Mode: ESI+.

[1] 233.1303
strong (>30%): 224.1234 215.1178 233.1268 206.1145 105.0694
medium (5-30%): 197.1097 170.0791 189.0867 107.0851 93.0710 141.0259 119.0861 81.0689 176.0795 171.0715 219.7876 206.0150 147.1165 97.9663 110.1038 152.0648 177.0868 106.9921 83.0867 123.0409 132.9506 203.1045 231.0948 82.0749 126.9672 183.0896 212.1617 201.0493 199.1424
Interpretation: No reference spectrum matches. Formula: undetermined. Neutral losses: 2 H2O to 197.1097. By mass alone: 119.0861 C9H11+, 107.0851 C8H11+, 105.0694 C8H9+, 81.0689 C6H9+. Observed at 4.9 min.

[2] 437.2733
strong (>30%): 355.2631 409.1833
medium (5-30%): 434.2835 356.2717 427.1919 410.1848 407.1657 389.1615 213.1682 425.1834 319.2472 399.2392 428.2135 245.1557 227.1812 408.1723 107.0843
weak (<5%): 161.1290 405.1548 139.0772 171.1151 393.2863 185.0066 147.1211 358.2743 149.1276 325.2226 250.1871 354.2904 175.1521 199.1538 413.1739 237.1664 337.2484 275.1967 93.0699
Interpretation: Ion formula probably C25H41O4S+. This scan alone may not settle the call. Estimated probability 0.73. Observed at 4.9 min.
Fragment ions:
  213.1682 C13H25S+
  245.1557 C13H25O2S+
  319.2472 C21H35S+
  355.2631 C24H35O2+ (CH6O2S lost)
  356.2717 C24H36O2+•

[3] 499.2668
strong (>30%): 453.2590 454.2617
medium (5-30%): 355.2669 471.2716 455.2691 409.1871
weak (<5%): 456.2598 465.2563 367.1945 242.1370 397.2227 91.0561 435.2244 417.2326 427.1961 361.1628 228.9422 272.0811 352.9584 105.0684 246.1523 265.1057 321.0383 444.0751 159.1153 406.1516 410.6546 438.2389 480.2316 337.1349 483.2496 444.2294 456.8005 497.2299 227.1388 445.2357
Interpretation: Ion formula probably C27H40NaO7+. Estimated probability 0.77. Observed at 4.9 min.
Chance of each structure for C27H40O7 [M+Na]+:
  CC(CCC=O)C1CCC2C3C(OC=O)CC4CC(OC=O)CCC4(C)C3CC(OC=O)C12C: 0.07
  COC(=O)CCC(C)C1CCC2C3C(OC=O)CC4CC(=O)CCC4(C)C3CC(OC=O)C12C: 0.03
  other: 0.90
Fragment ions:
  397.2227 C21H33O7+
  453.2590 C26H38NaO5+ (CH2O2 lost)
  471.2716 C26H40NaO6+ (CO lost)

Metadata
Instrument: maXis
Preparation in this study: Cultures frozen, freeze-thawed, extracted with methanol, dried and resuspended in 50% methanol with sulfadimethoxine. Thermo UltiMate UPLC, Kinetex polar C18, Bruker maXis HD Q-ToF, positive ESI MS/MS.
Extract: methanol
Method: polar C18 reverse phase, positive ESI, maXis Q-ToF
Run type: medium control
Time: 72 h anaerobic incubation
Project: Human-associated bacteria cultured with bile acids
